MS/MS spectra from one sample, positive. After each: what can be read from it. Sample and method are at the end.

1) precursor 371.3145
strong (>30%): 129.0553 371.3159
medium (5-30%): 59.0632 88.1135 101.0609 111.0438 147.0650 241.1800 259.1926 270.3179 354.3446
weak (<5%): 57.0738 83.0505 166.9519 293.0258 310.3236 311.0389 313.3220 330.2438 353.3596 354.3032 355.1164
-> Likely formula C22H42O4 ([M+H]+, ion C22H43O4+). Retention time: 3.3 min.

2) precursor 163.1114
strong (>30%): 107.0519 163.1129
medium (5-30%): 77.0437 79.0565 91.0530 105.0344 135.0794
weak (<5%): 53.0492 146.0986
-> Ion formula C11H15O+; adduct and structure open. This scan alone may not settle the call. Retention time: 3.3 min.

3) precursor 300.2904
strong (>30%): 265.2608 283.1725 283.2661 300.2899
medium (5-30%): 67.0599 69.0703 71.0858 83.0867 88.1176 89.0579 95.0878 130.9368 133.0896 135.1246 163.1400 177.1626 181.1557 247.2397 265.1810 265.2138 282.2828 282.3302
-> Best ion formula, uncertain: C18H38NO2+. Retention time: 3.4 min.

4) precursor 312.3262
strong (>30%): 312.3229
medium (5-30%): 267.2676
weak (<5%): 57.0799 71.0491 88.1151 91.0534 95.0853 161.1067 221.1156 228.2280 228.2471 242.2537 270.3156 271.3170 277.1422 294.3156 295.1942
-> Ranked ion formulas (unconfirmed): C20H42NO+ 0.90. The first would be C20H41NO as [M+H]+. Under C20H42NO+: main product ions: 294.3156 C20H40N+, 270.3156 C18H40N+, 267.2676 C18H35O+. Retention time: 3.4 min.

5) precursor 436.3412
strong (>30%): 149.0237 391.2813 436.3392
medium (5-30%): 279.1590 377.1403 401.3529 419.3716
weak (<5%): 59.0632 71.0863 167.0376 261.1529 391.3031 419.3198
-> Best ion formula, uncertain: C26H46NO4+. This scan alone may not settle the call. Retention time: 3.4 min.

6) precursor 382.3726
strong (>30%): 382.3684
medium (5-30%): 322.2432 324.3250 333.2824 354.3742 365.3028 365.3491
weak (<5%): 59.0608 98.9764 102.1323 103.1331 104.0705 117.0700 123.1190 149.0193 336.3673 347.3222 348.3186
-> Neutral losses: NH3 to 365.3491. Low-mass fragments fit 117.0700 C9H9+. Retention time: 3.4 min.

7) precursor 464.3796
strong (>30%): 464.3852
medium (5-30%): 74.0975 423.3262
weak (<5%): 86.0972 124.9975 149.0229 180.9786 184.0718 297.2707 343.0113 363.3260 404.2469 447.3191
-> Best ion formula, uncertain: C29H51O4+. What was isolated is the M+1 isotope of that ion. Retention time: 3.5 min.

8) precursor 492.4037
strong (>30%): 102.1285 492.4028 [C30H54NO4+ precursor]
medium (5-30%): 363.1748 391.2836 [C24H39O4+] 475.2990
weak (<5%): 307.1118 419.2343 432.2916 475.3178
-> Best ion formula, uncertain: C30H54NO4+. This scan alone may not settle the call. Confidence 0.80. Retention time: 3.5 min.

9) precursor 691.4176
strong (>30%): 413.2649 [C24H38NaO4+] 691.4152 [C40H60NaO8+ precursor]
medium (5-30%): 301.1416
-> Ion formula C40H60NaO8+; adduct and structure open. This scan alone may not settle the call. Confidence 0.90. Retention time: 3.5 min.

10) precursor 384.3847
strong (>30%): 367.3565 [C24H47O2+ (loss of NH3)] 384.3870 [C24H50NO2+ precursor]
medium (5-30%): 88.1136 123.1134 165.1671 193.1941 [C14H25+] 298.3204 301.1374 302.1428 324.2245 349.3405 352.3460 366.3296 366.3726 [C24H48NO+ (loss of H2O)] 367.2659
weak (<5%): 69.0691 95.0876 97.1044 109.1034 125.1372 296.2993 326.3356
-> Best ion formula, uncertain: C24H50NO2+. This scan alone may not settle the call. Confidence 0.63. Retention time: 3.5 min.
Structure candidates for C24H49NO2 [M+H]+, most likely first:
- NAE 22:0, CCCCCCCCCCCCCCCCCCCCCC(=O)NCCO, p=8%
- 24-hydroxytetracosanamide, NC(=O)CCCCCCCCCCCCCCCCCCCCCCCO, p=3%
- none of these, p=89%

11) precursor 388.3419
strong (>30%): 129.0541 [C6H9O3+] 371.3149 [C22H43O4+ (loss of NH3)]
medium (5-30%): 101.0601 [C5H9O2+] 111.0435 [C6H7O2+] 147.0638 241.1767 259.1911 [C14H27O4+ (*OC(=O)CCCCC(=O)OCC(CC)CCCC)] 309.2781 [C20H37O2+ (loss of C2H9NO2)] 371.2286
-> Likely Di(2-ethylhexyl) adipate, CCCCC(CC)COC(=O)CCCCC(=O)OCC(CC)CCCC (C22H42O4, [M+NH4]+). Class: Fatty Acyls. Confidence 0.84. Retention time: 3.5 min.
Structure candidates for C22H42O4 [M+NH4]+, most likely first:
- Di(2-ethylhexyl) adipate, CCCCC(CC)COC(=O)CCCCC(=O)OCC(CC)CCCC, p=84%
- Dioctyl adipate, CCCCCCCCOC(=O)CCCCC(=O)OCCCCCCCC, p=7%
- none of these, p=9%

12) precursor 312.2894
strong (>30%): 226.2521 [C15H32N+ (loss of C4H6O2)] 270.2791 [C17H36NO+ (loss of C2H2O)] 312.2895 [C19H38NO2+ precursor]
medium (5-30%): 57.0713 149.0264 267.2693 [C18H35O+ (loss of CH3NO)]
weak (<5%): 71.0878 252.2592
-> Best ion formula, uncertain: C19H38NO2+. Confidence 0.75. Retention time: 3.6 min.

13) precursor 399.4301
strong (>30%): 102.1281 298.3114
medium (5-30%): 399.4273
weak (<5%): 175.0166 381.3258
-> Ranked ion formulas (unconfirmed): C25H55N2O+ 0.68. The first would be C25H54N2O as [M+H]+. Under C25H55N2O+: peaks explained: 298.3114 C19H40NO+, 102.1281 C6H16N+. Retention time: 3.6 min.

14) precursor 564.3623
strong (>30%): 423.3497 [C26H47O4+] 564.3631 [C28H55NO8P+ precursor]
medium (5-30%): 298.3077 547.3391 [C28H52O8P+ (loss of NH3)]
-> Ion formula C28H55NO8P+; adduct and structure open. Class: Glycerophospholipids. This scan alone may not settle the call. Confidence 0.92. Retention time: 3.6 min.

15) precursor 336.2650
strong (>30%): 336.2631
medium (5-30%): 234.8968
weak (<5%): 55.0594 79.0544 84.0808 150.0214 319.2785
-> Low-mass fragments fit 84.0808 C5H10N+, 79.0544 C6H7+. Retention time: 3.6 min.

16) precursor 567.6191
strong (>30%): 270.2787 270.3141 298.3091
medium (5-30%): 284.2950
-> Ranked ion formulas (unconfirmed): C37H79N2O+ 0.27. Retention time: 3.6 min.

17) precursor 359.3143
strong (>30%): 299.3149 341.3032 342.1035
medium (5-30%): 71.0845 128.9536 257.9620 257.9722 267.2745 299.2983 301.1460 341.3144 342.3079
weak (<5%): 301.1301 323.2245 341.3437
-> Ion formula C21H43O4+; adduct and structure open. This scan alone may not settle the call. Retention time: 3.7 min.

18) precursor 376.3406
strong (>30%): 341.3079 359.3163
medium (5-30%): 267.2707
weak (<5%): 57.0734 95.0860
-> Ion formula C21H46NO4+; adduct and structure open. This scan alone may not settle the call. Retention time: 3.7 min.

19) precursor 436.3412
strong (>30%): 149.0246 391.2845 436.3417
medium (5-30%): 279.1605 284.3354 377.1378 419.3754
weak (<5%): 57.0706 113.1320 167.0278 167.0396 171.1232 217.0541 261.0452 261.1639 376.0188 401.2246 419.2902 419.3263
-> Best ion formula, uncertain: C26H46NO4+. This scan alone may not settle the call. Retention time: 3.7 min.

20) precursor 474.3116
strong (>30%): 401.2242 [C24H34O3P+ (loss of C4H11N)] 457.2867 [C28H42O3P+ (loss of NH3)]
medium (5-30%): 289.0976 [C16H18O3P+] 345.1608 [C20H26O3P+] 474.3124 [C28H45NO3P+ precursor]
-> Best ion formula, uncertain: C28H45NO3P+. Another ion of the same compound would help confirm this. Confidence 0.63. Retention time: 3.7 min.

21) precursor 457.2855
strong (>30%): 401.2243 [C24H34O3P+ (loss of C4H8)] 457.2870 [C28H42O3P+ precursor]
medium (5-30%): 289.0995 [C16H18O3P+] 345.1612 [C20H26O3P+]
-> Likely formula C28H41O3P ([M+H]+, ion C28H42O3P+). Confidence 0.71. Retention time: 3.7 min.
Structure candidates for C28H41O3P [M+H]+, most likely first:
- CC(C)(C)c1cc(C(C)(C)C)c2op(O)oc3c(C(C)(C)C)cc(C(C)(C)C)cc3c2c1, p=27%
- none of these, p=73%

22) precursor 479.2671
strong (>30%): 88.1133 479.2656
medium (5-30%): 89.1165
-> Best ion formula, uncertain: C28H41NaO3P+. Another ion of the same compound would help confirm this. Retention time: 3.7 min.

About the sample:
Source: Mus musculus
Treatment: control diet
Material: dorsal root ganglia
Strain: C57BL/6
Time: 16 weeks of age
Project: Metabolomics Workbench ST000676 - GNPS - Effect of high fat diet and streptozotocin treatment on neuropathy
